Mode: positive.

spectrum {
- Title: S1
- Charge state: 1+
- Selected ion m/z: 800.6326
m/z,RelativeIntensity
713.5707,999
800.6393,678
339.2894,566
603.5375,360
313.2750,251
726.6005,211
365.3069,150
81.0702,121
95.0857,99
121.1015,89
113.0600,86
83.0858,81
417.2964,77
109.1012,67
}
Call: Fragments with one fitting formula: 121.1015 C9H13+, 113.0600 C6H9O2+, 109.1012 C8H13+, 95.0857 C7H11+, 83.0858 C6H11+, 81.0702 C6H9+. No confident formula. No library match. tR 11.9 min.

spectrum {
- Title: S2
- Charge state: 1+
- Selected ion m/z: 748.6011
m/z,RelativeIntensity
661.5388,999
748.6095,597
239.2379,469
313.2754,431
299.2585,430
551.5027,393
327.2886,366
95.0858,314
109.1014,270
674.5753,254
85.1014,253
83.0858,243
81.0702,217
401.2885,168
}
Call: Fragments with one fitting formula: 109.1014 C8H13+, 95.0858 C7H11+, 85.1014 C6H13+, 83.0858 C6H11+, 81.0702 C6H9+. No confident formula. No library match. tR 11.6 min.

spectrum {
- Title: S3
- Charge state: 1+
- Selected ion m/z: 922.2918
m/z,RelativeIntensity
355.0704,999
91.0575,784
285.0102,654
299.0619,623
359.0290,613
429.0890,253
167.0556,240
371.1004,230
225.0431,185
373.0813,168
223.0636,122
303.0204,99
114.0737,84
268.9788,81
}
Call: Reads as siloxane background ion. tR 11.6 min.

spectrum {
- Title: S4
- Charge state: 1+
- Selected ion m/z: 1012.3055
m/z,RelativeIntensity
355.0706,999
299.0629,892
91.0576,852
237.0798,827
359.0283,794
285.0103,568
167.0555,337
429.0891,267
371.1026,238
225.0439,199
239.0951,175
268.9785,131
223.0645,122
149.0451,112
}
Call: Reads as siloxane background ion. tR 11.7 min.

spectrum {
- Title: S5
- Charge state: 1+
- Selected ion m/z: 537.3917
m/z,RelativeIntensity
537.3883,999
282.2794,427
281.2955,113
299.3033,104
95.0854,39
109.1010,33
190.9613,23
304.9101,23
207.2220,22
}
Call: Fragments with one fitting formula: 109.1010 C8H13+, 95.0854 C7H11+. Tentative formulas, best first: C30H53N2O6+ (64% of fragment height). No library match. tR 11.7 min.

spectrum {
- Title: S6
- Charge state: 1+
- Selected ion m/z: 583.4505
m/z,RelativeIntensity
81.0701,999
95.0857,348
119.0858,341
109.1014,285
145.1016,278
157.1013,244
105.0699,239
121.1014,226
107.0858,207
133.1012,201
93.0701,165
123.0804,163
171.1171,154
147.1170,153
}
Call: Tentative formulas, best first: C41H59O2+ (100% of fragment height); C33H63N2O4S+ (100% of fragment height). Under C41H59O2+: assigned ions: 171.1171 C13H15+, 157.1013 C12H13+, 147.1170 C11H15+, 145.1016 C11H13+, 133.1012 C10H13+, 123.0804 C8H11O+, 121.1014 C9H13+, 119.0858 C9H11+, 109.1014 C8H13+, 107.0858 C8H11+, 105.0699 C8H9+, 95.0857 C7H11+, 93.0701 C7H9+, 81.0701 C6H9+. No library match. tR 11.2 min.

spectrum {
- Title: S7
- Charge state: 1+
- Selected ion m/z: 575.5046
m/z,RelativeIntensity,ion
575.5035,999,precursor
95.0857,430,C7H11+
81.0700,301,C6H9+
109.1014,245,C8H13+
83.0858,138,C6H11+
85.1014,130,C6H13+
123.1167,114,C9H15+
239.2369,72,C16H31O+
97.1014,72,C7H13+
91.9043,72,
121.1014,68,C9H13+
313.2733,60,C19H37O3+
93.0703,54,C7H9+
137.1315,53,
}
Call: Ion formula probably C37H67O4+. tR 11.2 min.

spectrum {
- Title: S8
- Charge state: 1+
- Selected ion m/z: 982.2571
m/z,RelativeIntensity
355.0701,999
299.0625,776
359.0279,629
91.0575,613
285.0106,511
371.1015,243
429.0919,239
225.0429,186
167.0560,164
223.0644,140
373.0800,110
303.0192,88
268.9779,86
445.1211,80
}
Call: Reads as siloxane background ion. tR 11.5 min.

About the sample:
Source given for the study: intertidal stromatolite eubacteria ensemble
Mass spectrometer: Q Exactive
Preparation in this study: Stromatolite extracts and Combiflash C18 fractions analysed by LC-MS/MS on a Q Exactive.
Sample: material: stromatolite; setting: intertidal pool; flag: 1
Project: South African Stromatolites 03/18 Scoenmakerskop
